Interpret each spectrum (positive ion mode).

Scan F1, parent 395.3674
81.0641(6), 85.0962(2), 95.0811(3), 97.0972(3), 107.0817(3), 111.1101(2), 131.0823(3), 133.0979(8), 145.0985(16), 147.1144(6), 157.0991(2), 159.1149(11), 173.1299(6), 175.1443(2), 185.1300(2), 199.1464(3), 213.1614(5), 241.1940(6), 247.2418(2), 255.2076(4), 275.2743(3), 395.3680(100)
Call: Tentative composition C29H47+. A better scan would help confirm this. Retention 6.0 min.

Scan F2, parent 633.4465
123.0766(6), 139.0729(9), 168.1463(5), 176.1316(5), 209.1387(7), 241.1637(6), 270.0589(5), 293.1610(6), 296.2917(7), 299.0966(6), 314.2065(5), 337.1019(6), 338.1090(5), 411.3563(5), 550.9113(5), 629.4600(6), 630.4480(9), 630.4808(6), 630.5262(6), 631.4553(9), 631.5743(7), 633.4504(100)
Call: Tentative composition C39H62NaO5+. Another ion of the same compound would help confirm this. Retention 6.2 min.

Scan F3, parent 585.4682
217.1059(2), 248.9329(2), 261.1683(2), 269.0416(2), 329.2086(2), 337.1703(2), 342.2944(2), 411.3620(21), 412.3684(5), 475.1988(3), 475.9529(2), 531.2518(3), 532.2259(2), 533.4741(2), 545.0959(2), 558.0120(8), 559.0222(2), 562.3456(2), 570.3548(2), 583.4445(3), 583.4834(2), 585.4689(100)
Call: Composition C32H66NaO7+; not identified further. Another ion of the same compound would help confirm this. Retention 6.4 min.

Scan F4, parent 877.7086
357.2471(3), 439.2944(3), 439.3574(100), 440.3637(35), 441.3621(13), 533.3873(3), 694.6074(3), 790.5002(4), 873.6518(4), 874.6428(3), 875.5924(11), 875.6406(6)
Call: Tentative composition C60H93O4+. Another ion of the same compound would help confirm this. Retention 5.9 min.
Peak formulas, by exact mass: 439.3574 = C30H47O2+

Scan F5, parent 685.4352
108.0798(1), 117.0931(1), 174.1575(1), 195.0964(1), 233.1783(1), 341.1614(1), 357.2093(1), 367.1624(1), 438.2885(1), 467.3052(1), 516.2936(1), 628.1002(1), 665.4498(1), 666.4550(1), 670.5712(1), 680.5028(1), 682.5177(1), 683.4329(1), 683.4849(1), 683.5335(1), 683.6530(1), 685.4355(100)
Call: Composition C42H63NaO4P+; not identified further. Another ion of the same compound would help confirm this. Retention 6.4 min.

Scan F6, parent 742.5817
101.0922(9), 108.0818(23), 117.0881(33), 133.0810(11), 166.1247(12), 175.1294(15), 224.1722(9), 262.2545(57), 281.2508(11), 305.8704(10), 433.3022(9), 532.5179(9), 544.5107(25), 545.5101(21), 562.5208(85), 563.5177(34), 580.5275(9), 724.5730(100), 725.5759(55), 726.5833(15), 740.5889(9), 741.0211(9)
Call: C42H80NO9+; most likely C42H79NO9 as [M+H]+. No structure assigned. Retention 6.5 min.
Peak formulas, by exact mass: 108.0818 = C7H10N+; 262.2545 = C18H32N+; 544.5107 = C36H66NO2+; 562.5208 = C36H68NO3+; 563.5177 = C40H67O+; 580.5275 = C36H70NO4+; 724.5730 = C42H78NO8+ (loss of H2O)

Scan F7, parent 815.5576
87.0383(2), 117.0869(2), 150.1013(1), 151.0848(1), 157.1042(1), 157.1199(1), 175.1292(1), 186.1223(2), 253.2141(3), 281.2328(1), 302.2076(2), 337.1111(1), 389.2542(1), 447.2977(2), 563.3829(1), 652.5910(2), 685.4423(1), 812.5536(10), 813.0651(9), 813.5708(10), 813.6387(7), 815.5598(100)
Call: Composition C46H81NaO8P+; not identified further. Another ion of the same compound would help confirm this. Retention 6.4 min.

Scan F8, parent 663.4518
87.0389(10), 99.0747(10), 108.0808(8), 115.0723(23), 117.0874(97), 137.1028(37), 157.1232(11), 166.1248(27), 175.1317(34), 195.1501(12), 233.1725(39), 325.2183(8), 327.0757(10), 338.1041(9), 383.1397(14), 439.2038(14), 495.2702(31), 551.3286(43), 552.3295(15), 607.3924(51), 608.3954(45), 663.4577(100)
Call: Composition C42H64O4P+; not identified further. A better scan would help confirm this. Retention 6.3 min.

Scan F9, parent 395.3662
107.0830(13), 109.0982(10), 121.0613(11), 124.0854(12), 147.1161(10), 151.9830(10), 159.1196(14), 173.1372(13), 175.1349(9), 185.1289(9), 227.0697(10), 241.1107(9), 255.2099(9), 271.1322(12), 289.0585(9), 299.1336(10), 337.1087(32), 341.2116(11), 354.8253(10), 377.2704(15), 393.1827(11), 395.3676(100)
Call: Tentative composition C29H47+. A better scan would help confirm this. Much of the strong signal is not assigned to this ion. Retention 6.6 min.

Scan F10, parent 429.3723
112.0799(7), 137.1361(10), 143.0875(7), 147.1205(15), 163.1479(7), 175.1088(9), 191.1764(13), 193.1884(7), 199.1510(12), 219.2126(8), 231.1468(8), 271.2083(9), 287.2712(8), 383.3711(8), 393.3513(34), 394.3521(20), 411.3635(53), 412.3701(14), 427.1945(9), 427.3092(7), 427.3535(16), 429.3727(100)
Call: Tentative composition C29H49O2+. Retention 6.0 min.

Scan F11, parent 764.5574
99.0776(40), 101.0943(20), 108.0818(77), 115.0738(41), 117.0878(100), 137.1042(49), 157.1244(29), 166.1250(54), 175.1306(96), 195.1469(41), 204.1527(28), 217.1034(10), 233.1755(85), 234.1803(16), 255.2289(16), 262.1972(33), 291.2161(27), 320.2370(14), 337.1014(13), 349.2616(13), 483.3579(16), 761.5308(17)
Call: Tentative composition C42H79NNaO9+. Another ion of the same compound would help confirm this. Retention 6.2 min.
Peak formulas, by exact mass: 101.0943 = C6H13O+; 108.0818 = C7H10N+; 115.0738 = C6H11O2+; 175.1306 = C9H19O3+; 217.1034 = C8H18NaO5+; 233.1755 = C12H25O4+; 255.2289 = C16H31O2+; 291.2161 = C15H31O5+; 320.2370 = C23H30N+

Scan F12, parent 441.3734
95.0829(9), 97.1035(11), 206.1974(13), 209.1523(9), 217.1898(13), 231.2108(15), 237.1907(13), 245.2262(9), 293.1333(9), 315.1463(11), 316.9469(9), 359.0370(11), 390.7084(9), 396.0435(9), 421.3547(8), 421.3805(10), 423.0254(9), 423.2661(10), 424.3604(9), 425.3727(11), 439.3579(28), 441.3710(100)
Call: Tentative composition C30H49O2+. Retention 6.1 min.

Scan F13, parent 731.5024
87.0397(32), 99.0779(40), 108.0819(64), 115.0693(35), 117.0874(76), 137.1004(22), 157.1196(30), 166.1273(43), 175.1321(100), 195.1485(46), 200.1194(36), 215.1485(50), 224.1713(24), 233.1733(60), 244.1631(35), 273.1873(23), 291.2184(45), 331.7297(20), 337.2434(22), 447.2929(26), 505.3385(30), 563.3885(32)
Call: Tentative composition C41H73NaO7P+. Another ion of the same compound would help confirm this. Much of the strong signal is not assigned to this ion. Retention 6.1 min.

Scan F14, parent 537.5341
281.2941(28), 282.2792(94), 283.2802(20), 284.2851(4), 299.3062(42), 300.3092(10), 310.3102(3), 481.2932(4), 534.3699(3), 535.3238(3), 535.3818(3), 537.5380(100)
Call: Tentatively N-[2-(hexadecanoylamino)ethyl]hexadecanamide, CCCCCCCCCCCCCCCC(=O)NCCNC(=O)CCCCCCCCCCCCCCC or a related isomer (C34H68N2O2, [M+H]+). Retention 6.0 min.
Chance of each structure for C34H68N2O2 [M+H]+: N-[2-(hexadecanoylamino)ethyl]hexadecanamide, CCCCCCCCCCCCCCCC(=O)NCCNC(=O)CCCCCCCCCCCCCCC (0.65); other (0.35)
Peak formulas, by exact mass: 281.2941 = C18H37N2+; 282.2792 = C18H36NO+; 299.3062 = C18H39N2O+; 537.5380 = C34H69N2O2+ precursor

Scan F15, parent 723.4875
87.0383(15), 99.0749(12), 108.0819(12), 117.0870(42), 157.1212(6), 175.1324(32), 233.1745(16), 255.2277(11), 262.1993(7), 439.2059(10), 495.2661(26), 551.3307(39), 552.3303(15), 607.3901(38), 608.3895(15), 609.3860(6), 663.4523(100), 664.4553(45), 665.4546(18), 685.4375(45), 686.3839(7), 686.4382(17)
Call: Low-mass fragments fit 108.0819 C7H10N+. Retention 6.3 min.

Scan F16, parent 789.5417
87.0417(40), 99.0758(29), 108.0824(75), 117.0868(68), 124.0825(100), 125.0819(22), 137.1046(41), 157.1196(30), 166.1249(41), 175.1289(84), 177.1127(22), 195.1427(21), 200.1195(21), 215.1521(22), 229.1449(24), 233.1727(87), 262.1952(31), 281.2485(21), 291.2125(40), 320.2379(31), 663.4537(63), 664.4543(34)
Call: Tentative composition C46H78O8P+. Another ion of the same compound would help confirm this. Much of the strong signal is not assigned to this ion. Retention 6.4 min.

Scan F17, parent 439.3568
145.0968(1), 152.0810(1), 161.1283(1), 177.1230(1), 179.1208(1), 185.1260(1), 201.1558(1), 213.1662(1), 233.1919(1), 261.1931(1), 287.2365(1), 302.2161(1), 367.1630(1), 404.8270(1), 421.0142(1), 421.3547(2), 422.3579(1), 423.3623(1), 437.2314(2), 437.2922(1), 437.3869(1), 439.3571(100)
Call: Tentative composition C30H47O2+. A better scan would help confirm this. Retention 5.9 min.

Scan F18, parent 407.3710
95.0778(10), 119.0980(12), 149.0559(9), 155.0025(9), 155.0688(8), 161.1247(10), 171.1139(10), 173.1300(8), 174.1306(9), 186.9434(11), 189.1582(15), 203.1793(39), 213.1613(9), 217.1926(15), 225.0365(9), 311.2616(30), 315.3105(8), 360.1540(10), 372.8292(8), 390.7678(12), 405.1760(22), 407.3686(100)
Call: Tentative composition C30H47+. A better scan would help confirm this. Retention 6.4 min.

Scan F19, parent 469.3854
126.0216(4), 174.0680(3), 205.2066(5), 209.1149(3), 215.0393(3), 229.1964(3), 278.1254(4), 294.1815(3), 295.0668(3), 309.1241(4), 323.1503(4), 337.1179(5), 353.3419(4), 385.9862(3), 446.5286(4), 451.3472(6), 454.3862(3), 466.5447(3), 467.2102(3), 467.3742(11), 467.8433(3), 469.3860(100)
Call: Tentative composition C26H54NaO5+. Another ion of the same compound would help confirm this. Retention 6.1 min.

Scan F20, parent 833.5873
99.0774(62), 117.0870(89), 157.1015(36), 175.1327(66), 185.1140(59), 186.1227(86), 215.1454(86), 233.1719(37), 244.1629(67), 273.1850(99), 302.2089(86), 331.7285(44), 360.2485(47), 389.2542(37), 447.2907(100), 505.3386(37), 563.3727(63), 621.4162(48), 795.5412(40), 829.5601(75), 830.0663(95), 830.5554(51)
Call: Tentative composition C48H83NO8P+. The selected precursor is its M+1 isotope peak. Retention 6.5 min.

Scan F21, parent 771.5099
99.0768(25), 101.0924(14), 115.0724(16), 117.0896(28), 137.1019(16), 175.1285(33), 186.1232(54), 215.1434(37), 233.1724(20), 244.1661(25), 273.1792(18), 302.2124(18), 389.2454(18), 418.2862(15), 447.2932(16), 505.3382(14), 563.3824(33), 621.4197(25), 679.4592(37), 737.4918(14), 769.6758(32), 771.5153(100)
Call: Not annotated. Retention 6.2 min.

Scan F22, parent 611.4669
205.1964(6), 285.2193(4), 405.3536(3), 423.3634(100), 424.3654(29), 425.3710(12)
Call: C39H63O5+; most likely C39H62O5 as [M+H]+. No structure assigned. Class: Prenol lipids. Retention 6.2 min.
Peak formulas, by exact mass: 285.2193 = C20H29O+; 423.3634 = C30H47O+

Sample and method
Species: Homo sapiens
Mass spectrometer: maXis
This injection: material: skin; clinical group: healthy
Project: DrugMetabolism
Repository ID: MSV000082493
